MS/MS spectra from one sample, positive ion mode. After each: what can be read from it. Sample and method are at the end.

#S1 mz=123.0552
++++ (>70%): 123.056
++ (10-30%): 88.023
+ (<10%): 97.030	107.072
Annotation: Ion formula probably C6H7N2O+. Elutes at 1.3 min.

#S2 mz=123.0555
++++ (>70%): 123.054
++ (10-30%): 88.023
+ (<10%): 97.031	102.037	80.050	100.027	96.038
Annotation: Composition C6H7N2O+; not identified further. Elutes at 1.4 min.

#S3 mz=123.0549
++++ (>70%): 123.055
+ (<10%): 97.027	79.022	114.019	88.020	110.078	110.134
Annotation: Ion formula probably C6H7N2O+. Elutes at 1.4 min.

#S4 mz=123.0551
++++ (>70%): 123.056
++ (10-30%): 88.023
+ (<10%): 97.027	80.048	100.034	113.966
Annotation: Composition C6H7N2O+; not identified further. A better scan would help confirm this. Elutes at 1.6 min.

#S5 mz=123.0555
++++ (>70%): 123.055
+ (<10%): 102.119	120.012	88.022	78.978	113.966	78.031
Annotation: C6H7N2O+; most likely C6H6N2O as [M+H]+. No structure assigned. Elutes at 1.6 min.

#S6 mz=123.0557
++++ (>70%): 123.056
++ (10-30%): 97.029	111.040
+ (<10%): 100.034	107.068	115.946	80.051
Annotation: Ion formula probably C6H7N2O+. A better scan would help confirm this. Elutes at 1.7 min.

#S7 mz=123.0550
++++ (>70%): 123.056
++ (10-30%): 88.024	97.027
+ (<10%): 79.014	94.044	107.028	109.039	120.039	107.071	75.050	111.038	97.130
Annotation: Ion formula probably C6H7N2O+. A better scan would help confirm this. Elutes at 1.8 min.

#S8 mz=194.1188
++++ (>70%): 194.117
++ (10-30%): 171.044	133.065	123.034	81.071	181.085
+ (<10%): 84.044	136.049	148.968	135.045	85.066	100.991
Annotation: Ion formula probably C11H16NO2+. This spectrum alone may not be enough to confirm it. Elutes at 1.9 min.

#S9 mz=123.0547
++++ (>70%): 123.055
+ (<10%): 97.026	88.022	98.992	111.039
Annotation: Ion formula probably C6H7N2O+. A better scan would help confirm this. Elutes at 1.9 min.

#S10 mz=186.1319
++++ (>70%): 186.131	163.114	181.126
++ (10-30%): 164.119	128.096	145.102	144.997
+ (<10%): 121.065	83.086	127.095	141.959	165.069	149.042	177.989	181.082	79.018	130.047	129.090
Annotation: Small ions: 83.086 C6H11+. Elutes at 1.9 min.

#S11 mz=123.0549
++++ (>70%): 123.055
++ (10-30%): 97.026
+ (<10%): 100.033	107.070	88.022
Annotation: Ion formula probably C6H7N2O+. A better scan would help confirm this. Elutes at 2.0 min.

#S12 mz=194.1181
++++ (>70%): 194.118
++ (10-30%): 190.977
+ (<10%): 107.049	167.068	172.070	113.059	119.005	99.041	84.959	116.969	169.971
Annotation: Ion formula probably C11H16NO2+. Elutes at 2.0 min.

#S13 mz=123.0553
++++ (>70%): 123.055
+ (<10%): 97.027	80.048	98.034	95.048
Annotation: Ion formula probably C6H7N2O+. Elutes at 2.0 min.

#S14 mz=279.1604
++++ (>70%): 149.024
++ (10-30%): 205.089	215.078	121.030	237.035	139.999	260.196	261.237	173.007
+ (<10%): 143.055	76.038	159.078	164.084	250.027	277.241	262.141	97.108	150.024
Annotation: Tentatively Dibutyl phthalate, CCCCOC(=O)c1ccccc1C(=O)OCCCC or a related isomer (C16H22O4, [M+H]+). Elutes at 2.0 min.

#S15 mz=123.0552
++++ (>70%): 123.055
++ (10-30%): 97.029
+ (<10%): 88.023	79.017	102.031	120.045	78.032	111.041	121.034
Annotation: Ion formula probably C6H7N2O+. A better scan would help confirm this. Elutes at 2.0 min.

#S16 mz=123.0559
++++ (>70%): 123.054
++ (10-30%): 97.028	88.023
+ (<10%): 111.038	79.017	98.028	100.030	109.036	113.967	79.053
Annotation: Ion formula probably C6H7N2O+. A better scan would help confirm this. Elutes at 2.1 min.

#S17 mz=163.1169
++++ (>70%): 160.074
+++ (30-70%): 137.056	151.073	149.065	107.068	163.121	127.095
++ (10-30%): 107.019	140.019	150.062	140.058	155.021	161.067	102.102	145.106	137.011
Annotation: Neutral losses: H2O to 145.106, 2 H2O to 127.095. Small ions: 102.102 C4H12N3+. Elutes at 2.2 min.

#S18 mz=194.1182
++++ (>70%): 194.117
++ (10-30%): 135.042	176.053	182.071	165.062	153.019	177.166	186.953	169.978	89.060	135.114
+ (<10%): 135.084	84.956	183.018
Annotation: Ion formula probably C11H16NO2+. A better scan would help confirm this. Elutes at 2.2 min.

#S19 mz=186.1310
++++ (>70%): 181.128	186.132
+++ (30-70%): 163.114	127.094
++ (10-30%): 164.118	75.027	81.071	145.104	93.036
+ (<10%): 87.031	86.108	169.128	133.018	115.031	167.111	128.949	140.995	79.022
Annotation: Small ions: 81.071 C6H9+. Elutes at 2.2 min.

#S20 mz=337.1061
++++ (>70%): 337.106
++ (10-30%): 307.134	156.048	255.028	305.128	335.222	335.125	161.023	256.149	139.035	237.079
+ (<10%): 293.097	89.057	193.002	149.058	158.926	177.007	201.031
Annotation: Ion formula probably C18H18NaO5+. Another ion of the same compound would help confirm this. Elutes at 2.6 min.

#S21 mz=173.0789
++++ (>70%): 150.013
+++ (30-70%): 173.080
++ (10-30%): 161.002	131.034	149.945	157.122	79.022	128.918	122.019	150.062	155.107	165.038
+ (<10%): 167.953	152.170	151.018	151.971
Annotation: Ion formula probably C6H14NaO4+. This spectrum alone may not be enough to confirm it. Much of the strong signal is not assigned to this ion. Elutes at 2.6 min.

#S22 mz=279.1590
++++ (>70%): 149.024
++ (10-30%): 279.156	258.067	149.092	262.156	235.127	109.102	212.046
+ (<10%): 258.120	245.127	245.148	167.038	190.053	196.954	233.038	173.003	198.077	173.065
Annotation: C16H23O4+; most likely C16H22O4 as [M+H]+. No structure assigned. Class: Benzene and substituted derivatives. Confidence 0.90. Elutes at 2.6 min.
Candidates for C16H22O4 [M+H]+, with the chance of each: Octyl hydrogen phthalate, CCCCCCCCOC(=O)c1ccccc1C(=O)O, p=0.06; Diisobutyl phthalate, CC(C)COC(=O)c1ccccc1C(=O)OCC(C)C, p=0.04; 2-Methyl butyl propyl phthalate, CCCOC(=O)c1ccccc1C(=O)OCC(C)CC, p=0.03; other, p=0.87
Annotated peaks: 109.102: C8H13+; 149.024: C8H5O3+; 262.156: C16H22O3+•

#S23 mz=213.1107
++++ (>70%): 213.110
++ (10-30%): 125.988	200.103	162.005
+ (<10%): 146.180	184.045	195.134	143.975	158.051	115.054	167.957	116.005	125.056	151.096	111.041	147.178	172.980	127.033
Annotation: Not annotated. Elutes at 2.7 min.

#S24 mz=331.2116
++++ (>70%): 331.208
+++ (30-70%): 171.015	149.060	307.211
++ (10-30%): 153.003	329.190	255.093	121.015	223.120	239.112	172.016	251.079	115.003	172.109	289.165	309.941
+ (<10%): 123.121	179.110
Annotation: Neutral losses: C3H6 to 289.165. Small ions: 115.003 C4H3O4+. Elutes at 3.0 min.

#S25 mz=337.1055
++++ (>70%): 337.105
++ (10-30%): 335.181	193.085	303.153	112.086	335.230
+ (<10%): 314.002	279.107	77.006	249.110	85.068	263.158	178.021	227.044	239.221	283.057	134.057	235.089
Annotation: Ion formula probably C18H18NaO5+. Another ion of the same compound would help confirm this. Elutes at 3.1 min.

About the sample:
Instrument: maXis
Study design: Metabolomics of a mouse model of autism induced by maternal immune stimulation (poly I:C) in pregnant mice, with offspring or dams carrying or not Streptococcus colonization. Many tissues and biofluids (feces, brain, liver, placenta, intestine, serum, urine) were sampled.
Run type: blank
Title: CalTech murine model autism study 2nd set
